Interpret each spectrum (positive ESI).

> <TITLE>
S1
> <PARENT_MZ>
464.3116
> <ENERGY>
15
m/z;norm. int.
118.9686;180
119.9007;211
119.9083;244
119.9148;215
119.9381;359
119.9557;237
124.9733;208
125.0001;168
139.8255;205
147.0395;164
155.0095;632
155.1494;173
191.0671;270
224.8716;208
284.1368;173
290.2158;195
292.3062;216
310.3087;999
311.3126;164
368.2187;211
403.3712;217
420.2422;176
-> Tentative composition C23H47NO6P+. Some main peaks are unassigned, so the spectrum may be mixed. tR 809 s.

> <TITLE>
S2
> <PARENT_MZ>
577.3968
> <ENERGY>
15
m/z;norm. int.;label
105.0704;322;C8H9+
119.0862;296;C9H11+
123.1179;261;C9H15+
124.9999;325;
128.0615;183;
176.9910;931;
176.9959;480;
184.0737;999;
195.0029;988;
263.2343;384;
337.2709;374;
385.2705;236;
385.2777;226;
425.2584;249;
425.2687;356;C20H42O7P+
449.3148;258;
487.2181;511;
505.2333;271;
518.2632;204;
553.6458;202;
561.2501;253;
562.2590;204;
-> Tentative composition C27H59N2NaO7P+. This ion alone may not settle the call. The spectrum may be mixed. tR 864 s.

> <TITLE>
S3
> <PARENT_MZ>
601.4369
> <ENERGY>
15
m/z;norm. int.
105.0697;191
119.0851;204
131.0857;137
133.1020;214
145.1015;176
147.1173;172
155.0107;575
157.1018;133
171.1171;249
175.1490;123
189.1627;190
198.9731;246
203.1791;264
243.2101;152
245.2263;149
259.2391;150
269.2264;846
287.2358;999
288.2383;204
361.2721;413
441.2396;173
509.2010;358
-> By mass alone: 171.1171 C13H15+, 157.1018 C12H13+, 147.1173 C11H15+, 145.1015 C11H13+, 133.1020 C10H13+, 131.0857 C10H11+, 105.0697 C8H9+. tR 876 s.

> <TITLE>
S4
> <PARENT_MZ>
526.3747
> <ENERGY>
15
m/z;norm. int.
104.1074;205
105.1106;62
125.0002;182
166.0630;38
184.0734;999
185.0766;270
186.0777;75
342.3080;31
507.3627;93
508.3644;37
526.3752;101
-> Tentative composition C26H55NO7P+. The selected precursor is its M+2 isotope peak. tR 813 s.

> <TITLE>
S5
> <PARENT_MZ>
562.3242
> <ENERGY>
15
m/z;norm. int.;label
104.1076;705;C5H14NO+
105.1117;96;
109.1019;38;
119.0844;44;
124.9983;54;
162.9547;41;
173.9404;40;
181.0023;37;
184.0726;400;
221.0699;40;C7H19KO3P+
277.8750;46;
285.2842;42;
341.3035;40;
352.2952;47;
367.3200;42;C23H43O3+
503.2515;999;C23H45KO7P+ (loss of C3H9N)
504.2539;218;
507.3468;39;
511.5428;48;
531.1592;41;
547.3553;41;
562.3238;715;precursor
-> A weak lead: LPC 18:0, C26H54NO7P, [M+K]+. tR 808 s.

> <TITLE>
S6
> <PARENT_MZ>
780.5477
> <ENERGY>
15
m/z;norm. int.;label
124.9999;57;
146.9819;108;C2H5NaO4P+
184.0734;999;
185.0764;31;
465.2354;29;
575.5004;169;
576.5037;68;
597.4822;572;
598.4859;233;
599.4889;39;
721.4739;393;C39H71NaO8P+ (loss of C3H9N)
722.4774;175;
723.4805;32;
780.5470;931;precursor
-> Tentative composition C42H80NNaO8P+. Class: Glycerophospholipids. tR 806 s.

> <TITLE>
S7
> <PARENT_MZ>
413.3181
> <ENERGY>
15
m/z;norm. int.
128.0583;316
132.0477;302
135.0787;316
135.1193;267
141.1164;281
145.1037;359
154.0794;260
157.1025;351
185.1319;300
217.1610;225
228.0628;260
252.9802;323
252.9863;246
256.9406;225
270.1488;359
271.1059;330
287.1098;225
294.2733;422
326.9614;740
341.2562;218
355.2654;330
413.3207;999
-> Tentative composition C23H45N2O2S+. A better scan would help confirm this. tR 851 s.

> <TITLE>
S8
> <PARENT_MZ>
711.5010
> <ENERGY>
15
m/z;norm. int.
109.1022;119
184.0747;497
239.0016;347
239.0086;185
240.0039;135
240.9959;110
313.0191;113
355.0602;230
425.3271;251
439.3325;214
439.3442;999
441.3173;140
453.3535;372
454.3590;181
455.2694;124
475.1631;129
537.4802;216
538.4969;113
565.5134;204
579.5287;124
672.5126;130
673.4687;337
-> By mass alone: 109.1022 C8H13+. Candidate ion formulas, none certain: C37H73N2NaO7P+ (score 0.16, explains 89%). tR 871 s.

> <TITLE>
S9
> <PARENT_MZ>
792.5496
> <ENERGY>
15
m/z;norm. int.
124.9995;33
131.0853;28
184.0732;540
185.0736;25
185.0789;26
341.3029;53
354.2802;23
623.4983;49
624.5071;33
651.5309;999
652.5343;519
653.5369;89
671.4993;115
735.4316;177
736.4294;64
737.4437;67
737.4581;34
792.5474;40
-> Ion formula C45H79NO8P+; adduct and structure open. tR 847 s.

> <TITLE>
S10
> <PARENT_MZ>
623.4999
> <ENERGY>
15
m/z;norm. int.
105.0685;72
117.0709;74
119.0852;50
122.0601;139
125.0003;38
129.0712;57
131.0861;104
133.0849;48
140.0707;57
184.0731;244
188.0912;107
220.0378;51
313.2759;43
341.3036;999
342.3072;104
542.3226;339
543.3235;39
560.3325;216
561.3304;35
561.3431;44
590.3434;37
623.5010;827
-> By mass alone: 131.0861 C10H11+, 129.0712 C10H9+, 117.0709 C9H9+. tR 799 s.

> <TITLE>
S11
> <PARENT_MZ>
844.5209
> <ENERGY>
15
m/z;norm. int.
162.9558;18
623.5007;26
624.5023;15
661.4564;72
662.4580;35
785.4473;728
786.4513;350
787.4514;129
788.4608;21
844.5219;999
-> Tentative composition C46H80KNO8P+. This ion alone may not settle the call. tR 817 s.

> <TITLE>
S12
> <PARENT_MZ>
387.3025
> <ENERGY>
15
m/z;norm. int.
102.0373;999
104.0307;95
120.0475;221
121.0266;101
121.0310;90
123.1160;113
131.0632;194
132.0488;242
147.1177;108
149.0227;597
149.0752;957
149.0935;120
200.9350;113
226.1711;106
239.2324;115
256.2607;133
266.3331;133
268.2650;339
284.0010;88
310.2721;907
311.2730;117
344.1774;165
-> By mass alone: 147.1177 C11H15+. tR 845 s.

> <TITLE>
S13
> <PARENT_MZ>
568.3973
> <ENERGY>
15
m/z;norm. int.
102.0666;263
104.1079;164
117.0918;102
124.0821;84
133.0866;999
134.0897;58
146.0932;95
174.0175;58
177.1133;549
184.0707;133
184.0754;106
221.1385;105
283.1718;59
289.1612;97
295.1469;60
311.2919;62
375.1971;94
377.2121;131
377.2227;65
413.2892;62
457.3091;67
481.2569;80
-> By mass alone: 117.0918 C6H13O2+, 104.1079 C5H14NO+. Often a marker: 104.1079 (choline); isomers are possible. The spectrum may be mixed. tR 863 s.

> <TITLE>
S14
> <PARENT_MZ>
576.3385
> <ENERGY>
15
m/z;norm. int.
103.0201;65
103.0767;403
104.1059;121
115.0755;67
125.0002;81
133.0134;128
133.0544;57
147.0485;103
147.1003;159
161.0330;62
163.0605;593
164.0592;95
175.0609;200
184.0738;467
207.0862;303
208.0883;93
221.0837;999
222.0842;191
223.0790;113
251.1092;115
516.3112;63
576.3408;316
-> Tentative composition C27H56KNO7P+. This ion alone may not settle the call. tR 828 s.

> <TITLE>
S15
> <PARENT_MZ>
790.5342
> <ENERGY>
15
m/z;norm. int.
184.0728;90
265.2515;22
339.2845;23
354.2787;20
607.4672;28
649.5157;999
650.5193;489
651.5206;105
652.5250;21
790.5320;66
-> Ion formula C45H77NO8P+; adduct and structure open. tR 798 s.

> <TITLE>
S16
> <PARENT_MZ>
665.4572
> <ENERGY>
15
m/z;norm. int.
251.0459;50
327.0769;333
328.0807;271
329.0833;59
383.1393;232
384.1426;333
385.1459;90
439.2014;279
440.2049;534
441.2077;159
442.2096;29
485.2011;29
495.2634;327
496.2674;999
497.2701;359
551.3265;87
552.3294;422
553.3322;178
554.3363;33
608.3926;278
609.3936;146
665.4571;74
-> Ion formula C42H64O4P+; adduct and structure open. The selected precursor is its M+2 isotope peak. tR 896 s.

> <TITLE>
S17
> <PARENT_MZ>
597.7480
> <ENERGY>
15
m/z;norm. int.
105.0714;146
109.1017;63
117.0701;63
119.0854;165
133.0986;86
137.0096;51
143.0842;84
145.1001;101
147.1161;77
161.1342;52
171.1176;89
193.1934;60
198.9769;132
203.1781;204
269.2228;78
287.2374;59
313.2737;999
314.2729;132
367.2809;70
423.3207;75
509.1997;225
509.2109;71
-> By mass alone: 171.1176 C13H15+, 119.0854 C9H11+, 117.0701 C9H9+, 109.1017 C8H13+. The spectrum may be mixed. tR 864 s.

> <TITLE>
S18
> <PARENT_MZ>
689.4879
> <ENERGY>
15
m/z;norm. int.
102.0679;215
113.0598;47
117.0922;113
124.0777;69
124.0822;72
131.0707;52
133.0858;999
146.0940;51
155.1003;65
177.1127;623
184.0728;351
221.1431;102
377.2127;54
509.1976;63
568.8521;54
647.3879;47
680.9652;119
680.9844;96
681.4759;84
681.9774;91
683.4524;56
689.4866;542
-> Reads as multiply charged ion. This ion alone may not settle the call. tR 870 s.

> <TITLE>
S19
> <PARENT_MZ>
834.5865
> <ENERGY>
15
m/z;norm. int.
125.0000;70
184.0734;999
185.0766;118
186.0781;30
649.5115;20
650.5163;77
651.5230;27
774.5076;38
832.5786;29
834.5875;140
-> Probably PC 40:7, C48H82NO8P, as [M+H]+. The selected precursor is its M+2 isotope peak. tR 829 s.

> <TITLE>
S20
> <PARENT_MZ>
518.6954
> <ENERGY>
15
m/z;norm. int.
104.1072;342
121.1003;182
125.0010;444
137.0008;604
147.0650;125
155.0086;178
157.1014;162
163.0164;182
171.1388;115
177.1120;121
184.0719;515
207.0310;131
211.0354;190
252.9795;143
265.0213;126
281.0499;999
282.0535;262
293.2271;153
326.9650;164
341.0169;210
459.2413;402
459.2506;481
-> By mass alone: 171.1388 C10H19O2+, 157.1014 C12H13+, 104.1072 C5H14NO+. Often a marker: 104.1072 (choline); isomers are possible. The spectrum may be mixed. tR 868 s.

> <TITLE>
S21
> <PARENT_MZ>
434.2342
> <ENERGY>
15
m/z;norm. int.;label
105.0704;654;C8H9+
117.0699;641;C9H9+
119.0865;348;C9H11+
126.0225;386;C2H8NO3S+
129.0699;572;C10H9+
131.0855;999;C10H11+
133.1018;379;C10H13+
143.0850;590;C11H11+
145.1015;760;C11H13+
155.0862;365;C12H11+
157.1016;451;C12H13+
159.1167;519;C12H15+
169.1006;438;C13H13+
171.1169;556;C13H15+
173.1323;367;C13H17+
183.1164;461;C14H15+
185.1321;360;C14H17+
199.1481;394;C15H19+
215.1796;432;C16H23+
267.2093;482;C20H27+
281.2258;900;C21H29+
309.2203;592;C22H29O+
-> A weak lead: FA 22:7 amide of taurine, C24H35NO4S, [M+H]+. tR 886 s.

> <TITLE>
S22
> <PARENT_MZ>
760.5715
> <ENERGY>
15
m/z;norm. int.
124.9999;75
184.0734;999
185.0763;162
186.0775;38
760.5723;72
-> A weak lead: PC 34:2, C42H80NO8P, [M+H]+. The selected precursor is its M+2 isotope peak. tR 829 s.

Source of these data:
Acquired on: Waters SYNAPT G2-S
